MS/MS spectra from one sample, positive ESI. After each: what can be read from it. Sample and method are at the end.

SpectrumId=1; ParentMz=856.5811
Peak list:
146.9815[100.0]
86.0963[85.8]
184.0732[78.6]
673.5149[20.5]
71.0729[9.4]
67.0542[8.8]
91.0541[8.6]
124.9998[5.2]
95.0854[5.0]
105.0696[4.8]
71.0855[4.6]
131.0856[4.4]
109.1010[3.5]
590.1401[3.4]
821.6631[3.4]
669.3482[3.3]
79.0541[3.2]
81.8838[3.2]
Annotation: Tentatively the lipid PC 40:6 (C48H84NO8P, [M+Na]+). Confidence 0.51. Collision energy 27.5.
Peak formulas, by exact mass: 146.9815: C2H5NaO4P+ | 131.0856: C10H11+ | 105.0696: C8H9+ | 95.0854: C7H11+ | 91.0541: C7H7+ | 86.0963: C5H12N+ | 71.0855: C5H11+ | 67.0542: C5H7+

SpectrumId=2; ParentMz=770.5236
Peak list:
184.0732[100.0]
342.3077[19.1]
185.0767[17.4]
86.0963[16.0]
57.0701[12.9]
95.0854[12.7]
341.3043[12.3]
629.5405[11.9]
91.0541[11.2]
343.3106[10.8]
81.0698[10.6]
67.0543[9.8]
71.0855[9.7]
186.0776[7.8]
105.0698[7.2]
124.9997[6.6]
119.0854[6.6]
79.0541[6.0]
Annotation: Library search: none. No confident formula. Small ions: 119.0854 C9H11+, 105.0698 C8H9+, 95.0854 C7H11+, 91.0541 C7H7+, 86.0963 C5H12N+, 81.0698 C6H9+, 79.0541 C6H7+, 71.0855 C5H11+, 67.0543 C5H7+, 57.0701 C4H9+. Collision energy 27.5.

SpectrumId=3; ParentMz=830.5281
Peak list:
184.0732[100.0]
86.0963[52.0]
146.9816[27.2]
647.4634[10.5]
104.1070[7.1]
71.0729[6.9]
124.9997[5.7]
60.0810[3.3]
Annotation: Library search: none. No confident formula. Small ions: 104.1070 C5H14NO+, 86.0963 C5H12N+. Collision energy 27.5.

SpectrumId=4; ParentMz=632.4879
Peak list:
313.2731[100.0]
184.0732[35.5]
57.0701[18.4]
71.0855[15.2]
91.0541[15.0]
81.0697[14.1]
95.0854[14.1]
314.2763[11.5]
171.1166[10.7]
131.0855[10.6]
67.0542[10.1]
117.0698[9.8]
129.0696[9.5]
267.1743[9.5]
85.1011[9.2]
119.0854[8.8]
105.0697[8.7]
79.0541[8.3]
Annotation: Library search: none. No confident formula. Small ions: 171.1166 C13H15+, 131.0855 C10H11+, 129.0696 C10H9+, 119.0854 C9H11+, 117.0698 C9H9+, 105.0697 C8H9+, 95.0854 C7H11+, 91.0541 C7H7+, 85.1011 C6H13+, 81.0697 C6H9+, 79.0541 C6H7+, 71.0855 C5H11+, 67.0542 C5H7+, 57.0701 C4H9+. Collision energy 27.5.

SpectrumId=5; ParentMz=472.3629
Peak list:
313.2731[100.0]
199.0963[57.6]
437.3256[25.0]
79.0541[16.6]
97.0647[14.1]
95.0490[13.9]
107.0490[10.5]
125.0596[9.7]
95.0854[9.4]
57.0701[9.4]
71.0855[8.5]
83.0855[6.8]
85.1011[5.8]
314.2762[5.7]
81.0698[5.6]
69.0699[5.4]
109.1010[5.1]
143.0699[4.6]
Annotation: Ion formula probably C26H50NO6+. Collision energy 27.5.
Peak formulas, by exact mass: 437.3256: C26H45O5+ | 313.2731: C19H37O3+ | 199.0963: C10H15O4+ | 143.0699: C7H11O3+ | 125.0596: C7H9O2+ | 109.1010: C8H13+ | 107.0490: C7H7O+ | 97.0647: C6H9O+ | 95.0854: C7H11+ | 95.0490: C6H7O+ | 85.1011: C6H13+ | 83.0855: C6H11+ | 81.0698: C6H9+ | 79.0541: C6H7+ | 71.0855: C5H11+ | 69.0699: C5H9+ | 57.0701: C4H9+

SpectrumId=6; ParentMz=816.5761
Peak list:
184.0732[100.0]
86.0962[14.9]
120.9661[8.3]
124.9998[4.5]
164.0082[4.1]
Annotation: Ion formula probably C44H83NO10P+. Likely class: Glycerophospholipids. Confidence 0.81. Collision energy 27.5.
Peak formulas, by exact mass: 124.9998: C2H6O4P+ | 86.0962: C5H12N+

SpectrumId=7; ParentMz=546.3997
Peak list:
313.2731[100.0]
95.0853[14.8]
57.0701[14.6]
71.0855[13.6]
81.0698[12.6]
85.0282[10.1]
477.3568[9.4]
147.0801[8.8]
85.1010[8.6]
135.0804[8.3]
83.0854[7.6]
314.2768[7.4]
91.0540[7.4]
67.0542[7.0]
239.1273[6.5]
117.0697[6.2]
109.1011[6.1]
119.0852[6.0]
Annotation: Likely formula C29H52O8 ([M+NH4]+, ion C29H56NO8+). Confidence 0.84. Collision energy 27.5.
Peak formulas, by exact mass: 313.2731: C19H37O3+ | 239.1273: C13H19O4+ | 147.0801: C10H11O+ | 135.0804: C9H11O+ | 119.0852: C9H11+ | 117.0697: C9H9+ | 109.1011: C8H13+ | 95.0853: C7H11+ | 91.0540: C7H7+ | 85.1010: C6H13+ | 85.0282: C4H5O2+ | 83.0854: C6H11+ | 81.0698: C6H9+ | 71.0855: C5H11+ | 67.0542: C5H7+ | 57.0701: C4H9+

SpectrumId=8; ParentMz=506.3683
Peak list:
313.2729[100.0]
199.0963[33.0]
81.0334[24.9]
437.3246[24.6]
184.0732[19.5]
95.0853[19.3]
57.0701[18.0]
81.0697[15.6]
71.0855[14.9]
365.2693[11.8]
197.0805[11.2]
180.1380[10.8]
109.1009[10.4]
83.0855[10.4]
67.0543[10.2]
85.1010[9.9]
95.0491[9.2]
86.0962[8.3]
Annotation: Ion formula probably C26H52NO8+. Confidence 0.55. Collision energy 27.5.
Peak formulas, by exact mass: 313.2729: C19H37O3+ | 199.0963: C10H15O4+ | 197.0805: C10H13O4+ | 180.1380: C11H18NO+ | 109.1009: C8H13+ | 95.0853: C7H11+ | 95.0491: C6H7O+ | 86.0962: C5H12N+ | 85.1010: C6H13+ | 83.0855: C6H11+ | 81.0697: C6H9+ | 81.0334: C5H5O+ | 71.0855: C5H11+ | 67.0543: C5H7+ | 57.0701: C4H9+

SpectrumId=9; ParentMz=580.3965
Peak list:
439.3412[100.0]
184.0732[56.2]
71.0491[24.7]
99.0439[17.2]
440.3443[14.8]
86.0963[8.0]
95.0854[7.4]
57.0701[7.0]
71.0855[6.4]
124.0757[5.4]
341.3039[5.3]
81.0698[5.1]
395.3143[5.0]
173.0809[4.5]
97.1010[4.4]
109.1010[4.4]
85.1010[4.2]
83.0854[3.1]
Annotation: Likely formula C29H58NO8P ([M+H]+, ion C29H59NO8P+). Confidence 0.80. Collision energy 27.5.
Peak formulas, by exact mass: 439.3412: C26H47O5+ | 395.3143: C24H43O4+ | 341.3039: C21H41O3+ | 173.0809: C8H13O4+ | 124.0757: C7H10NO+ | 109.1010: C8H13+ | 99.0439: C5H7O2+ | 97.1010: C7H13+ | 95.0854: C7H11+ | 86.0963: C5H12N+ | 85.1010: C6H13+ | 81.0698: C6H9+ | 71.0855: C5H11+ | 71.0491: C4H7O+ | 57.0701: C4H9+

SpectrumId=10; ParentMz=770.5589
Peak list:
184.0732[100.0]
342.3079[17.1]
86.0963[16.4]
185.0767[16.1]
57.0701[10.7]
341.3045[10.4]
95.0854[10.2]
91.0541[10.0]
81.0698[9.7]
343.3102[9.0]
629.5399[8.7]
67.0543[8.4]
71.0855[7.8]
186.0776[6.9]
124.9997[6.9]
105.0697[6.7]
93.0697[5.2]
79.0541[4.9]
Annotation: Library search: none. No confident formula. Small ions: 105.0697 C8H9+, 95.0854 C7H11+, 93.0697 C7H9+, 91.0541 C7H7+, 86.0963 C5H12N+, 81.0698 C6H9+, 71.0855 C5H11+, 67.0543 C5H7+, 57.0701 C4H9+. Collision energy 27.5.

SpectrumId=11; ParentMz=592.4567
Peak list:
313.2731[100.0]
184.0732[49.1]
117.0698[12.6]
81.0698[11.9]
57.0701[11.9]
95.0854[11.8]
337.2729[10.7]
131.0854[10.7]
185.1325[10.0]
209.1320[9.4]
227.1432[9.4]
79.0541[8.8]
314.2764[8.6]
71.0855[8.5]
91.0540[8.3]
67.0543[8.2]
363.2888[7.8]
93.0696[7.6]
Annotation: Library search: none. No confident formula. Small ions: 131.0854 C10H11+, 117.0698 C9H9+, 95.0854 C7H11+, 93.0696 C7H9+, 91.0540 C7H7+, 81.0698 C6H9+, 79.0541 C6H7+, 71.0855 C5H11+, 67.0543 C5H7+, 57.0701 C4H9+. Collision energy 27.5.

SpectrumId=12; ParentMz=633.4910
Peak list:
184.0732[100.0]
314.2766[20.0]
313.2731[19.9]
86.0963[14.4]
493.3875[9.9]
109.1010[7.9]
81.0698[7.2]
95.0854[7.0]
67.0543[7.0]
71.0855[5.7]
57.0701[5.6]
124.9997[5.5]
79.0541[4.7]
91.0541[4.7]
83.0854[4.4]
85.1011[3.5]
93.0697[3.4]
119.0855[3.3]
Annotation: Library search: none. No confident formula. Small ions: 109.1010 C8H13+, 95.0854 C7H11+, 86.0963 C5H12N+, 81.0698 C6H9+, 71.0855 C5H11+, 67.0543 C5H7+, 57.0701 C4H9+. Collision energy 27.5.

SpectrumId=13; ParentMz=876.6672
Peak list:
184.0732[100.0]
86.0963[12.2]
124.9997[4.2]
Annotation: Likely the lipid PC 40:1;O2 (C48H94NO10P, [M+H]+). Confidence 0.74. Collision energy 27.5.
Peak formulas, by exact mass: 124.9997: C2H6O4P+ | 86.0963: C5H12N+

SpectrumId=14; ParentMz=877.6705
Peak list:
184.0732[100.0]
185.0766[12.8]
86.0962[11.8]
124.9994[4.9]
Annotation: Tentatively the lipid PC 40:1;O2 (C48H94NO10P, [M+H]+). The selected precursor is its M+1 isotope peak. Confidence 0.69. Collision energy 27.5.

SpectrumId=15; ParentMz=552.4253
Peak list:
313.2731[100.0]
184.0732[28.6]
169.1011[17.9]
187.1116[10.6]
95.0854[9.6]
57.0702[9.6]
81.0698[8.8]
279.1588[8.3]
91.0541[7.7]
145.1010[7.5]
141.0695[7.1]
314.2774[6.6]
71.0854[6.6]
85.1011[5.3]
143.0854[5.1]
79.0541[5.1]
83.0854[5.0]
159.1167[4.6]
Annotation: Ion formula probably C32H58NO6+. Collision energy 27.5.
Peak formulas, by exact mass: 313.2731: C19H37O3+ | 279.1588: C16H23O4+ | 187.1116: C13H15O+ | 169.1011: C13H13+ | 159.1167: C12H15+ | 145.1010: C11H13+ | 143.0854: C11H11+ | 141.0695: C11H9+ | 95.0854: C7H11+ | 91.0541: C7H7+ | 85.1011: C6H13+ | 83.0854: C6H11+ | 81.0698: C6H9+ | 79.0541: C6H7+ | 71.0854: C5H11+ | 57.0702: C4H9+

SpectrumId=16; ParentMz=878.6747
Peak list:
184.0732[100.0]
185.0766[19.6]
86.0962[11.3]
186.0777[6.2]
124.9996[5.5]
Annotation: Tentatively the lipid PC 40:1;O2 (C48H94NO10P, [M+H]+). The selected precursor is its M+2 isotope peak. Confidence 0.66. Collision energy 27.5.

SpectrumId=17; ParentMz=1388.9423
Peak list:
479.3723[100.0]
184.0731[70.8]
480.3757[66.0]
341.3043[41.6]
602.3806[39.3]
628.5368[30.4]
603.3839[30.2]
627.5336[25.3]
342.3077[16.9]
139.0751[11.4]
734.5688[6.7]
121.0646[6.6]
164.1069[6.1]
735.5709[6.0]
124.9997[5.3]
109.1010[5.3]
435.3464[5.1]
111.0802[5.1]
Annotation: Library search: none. No confident formula. Small ions: 164.1069 C10H14NO+, 139.0751 C8H11O2+, 121.0646 C8H9O+, 111.0802 C7H11O+, 109.1010 C8H13+. Collision energy 27.5.

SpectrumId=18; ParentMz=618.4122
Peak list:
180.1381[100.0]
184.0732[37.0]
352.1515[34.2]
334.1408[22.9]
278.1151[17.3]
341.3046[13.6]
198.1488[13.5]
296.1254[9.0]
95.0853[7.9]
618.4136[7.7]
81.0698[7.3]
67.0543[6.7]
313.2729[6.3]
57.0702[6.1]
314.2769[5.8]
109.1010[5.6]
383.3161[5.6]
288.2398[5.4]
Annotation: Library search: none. Ranked ion formulas (unconfirmed): C32H61NO8P+ 0.49. Small ions: 109.1010 C8H13+, 95.0853 C7H11+, 81.0698 C6H9+, 67.0543 C5H7+, 57.0702 C4H9+. Collision energy 27.5.

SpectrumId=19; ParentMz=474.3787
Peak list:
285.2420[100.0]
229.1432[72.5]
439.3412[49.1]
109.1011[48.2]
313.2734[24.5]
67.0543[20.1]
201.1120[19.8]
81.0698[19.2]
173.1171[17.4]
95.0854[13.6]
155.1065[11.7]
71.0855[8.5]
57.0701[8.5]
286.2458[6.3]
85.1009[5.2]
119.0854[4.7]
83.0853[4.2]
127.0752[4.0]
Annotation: Ion formula probably C26H52NO6+. Collision energy 27.5.
Peak formulas, by exact mass: 439.3412: C26H47O5+ | 313.2734: C19H37O3+ | 285.2420: C17H33O3+ | 229.1432: C12H21O4+ | 201.1120: C10H17O4+ | 173.1171: C9H17O3+ | 155.1065: C9H15O2+ | 127.0752: C7H11O2+ | 119.0854: C9H11+ | 109.1011: C8H13+ | 95.0854: C7H11+ | 85.1009: C6H13+ | 83.0853: C6H11+ | 81.0698: C6H9+ | 71.0855: C5H11+ | 67.0543: C5H7+ | 57.0701: C4H9+

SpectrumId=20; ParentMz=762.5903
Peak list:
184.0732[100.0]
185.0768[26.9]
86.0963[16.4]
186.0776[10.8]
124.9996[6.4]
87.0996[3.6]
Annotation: Likely the lipid PC 34:1 (C42H82NO8P, [M+H]+). The selected precursor is its M+2 isotope peak. Confidence 0.86. Collision energy 27.5.

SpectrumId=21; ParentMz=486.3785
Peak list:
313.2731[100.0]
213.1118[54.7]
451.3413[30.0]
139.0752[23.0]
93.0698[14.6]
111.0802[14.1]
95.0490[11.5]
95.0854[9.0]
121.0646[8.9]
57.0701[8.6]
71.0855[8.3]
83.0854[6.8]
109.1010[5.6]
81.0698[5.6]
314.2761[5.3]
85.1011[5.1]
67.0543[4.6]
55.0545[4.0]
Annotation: Ion formula probably C27H52NO6+. Confidence 0.55. Collision energy 27.5.
Peak formulas, by exact mass: 451.3413: C27H47O5+ | 313.2731: C19H37O3+ | 213.1118: C11H17O4+ | 139.0752: C8H11O2+ | 121.0646: C8H9O+ | 111.0802: C7H11O+ | 109.1010: C8H13+ | 95.0854: C7H11+ | 95.0490: C6H7O+ | 93.0698: C7H9+ | 85.1011: C6H13+ | 83.0854: C6H11+ | 81.0698: C6H9+ | 71.0855: C5H11+ | 67.0543: C5H7+ | 57.0701: C4H9+ | 55.0545: C4H7+

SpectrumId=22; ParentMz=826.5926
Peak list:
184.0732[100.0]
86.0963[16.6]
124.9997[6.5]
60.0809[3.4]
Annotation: Likely formula C46H84NO9P ([M+H]+, ion C46H85NO9P+). Likely class: Glycerophospholipids. Confidence 0.87. Collision energy 27.5.
Peak formulas, by exact mass: 124.9997: C2H6O4P+ | 86.0963: C5H12N+

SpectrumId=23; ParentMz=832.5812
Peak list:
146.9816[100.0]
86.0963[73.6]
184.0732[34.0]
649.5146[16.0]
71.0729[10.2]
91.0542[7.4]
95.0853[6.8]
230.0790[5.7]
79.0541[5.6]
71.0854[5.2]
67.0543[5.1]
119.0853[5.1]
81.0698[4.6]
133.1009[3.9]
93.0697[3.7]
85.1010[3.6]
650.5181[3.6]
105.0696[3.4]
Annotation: Likely formula C46H84NO8P ([M+Na]+, ion C46H84NNaO8P+). Likely class: Glycerophospholipids. Confidence 0.83. Collision energy 27.5.
Peak formulas, by exact mass: 146.9816: C2H5NaO4P+ | 119.0853: C9H11+ | 95.0853: C7H11+ | 91.0542: C7H7+ | 86.0963: C5H12N+ | 81.0698: C6H9+ | 79.0541: C6H7+ | 71.0854: C5H11+ | 67.0543: C5H7+

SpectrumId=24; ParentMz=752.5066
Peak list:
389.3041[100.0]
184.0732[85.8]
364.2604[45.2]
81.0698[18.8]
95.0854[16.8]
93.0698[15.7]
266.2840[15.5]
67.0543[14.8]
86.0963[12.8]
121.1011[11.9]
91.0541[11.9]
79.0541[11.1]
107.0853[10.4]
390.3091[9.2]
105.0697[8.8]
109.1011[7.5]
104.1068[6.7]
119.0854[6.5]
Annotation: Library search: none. No confident formula. Small ions: 119.0854 C9H11+, 109.1011 C8H13+, 107.0853 C8H11+, 105.0697 C8H9+, 104.1068 C5H14NO+, 95.0854 C7H11+, 93.0698 C7H9+, 91.0541 C7H7+, 86.0963 C5H12N+, 81.0698 C6H9+, 79.0541 C6H7+, 67.0543 C5H7+. Collision energy 27.5.

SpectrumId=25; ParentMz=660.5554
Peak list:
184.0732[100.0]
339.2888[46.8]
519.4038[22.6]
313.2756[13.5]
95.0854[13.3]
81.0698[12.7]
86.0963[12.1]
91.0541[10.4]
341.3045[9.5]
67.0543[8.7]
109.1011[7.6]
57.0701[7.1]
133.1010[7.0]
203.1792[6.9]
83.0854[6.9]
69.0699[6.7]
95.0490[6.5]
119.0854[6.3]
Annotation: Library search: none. No confident formula. Small ions: 133.1010 C10H13+, 119.0854 C9H11+, 109.1011 C8H13+, 95.0854 C7H11+, 95.0490 C6H7O+, 91.0541 C7H7+, 86.0963 C5H12N+, 83.0854 C6H11+, 81.0698 C6H9+, 69.0699 C5H9+, 67.0543 C5H7+, 57.0701 C4H9+. Collision energy 27.5.
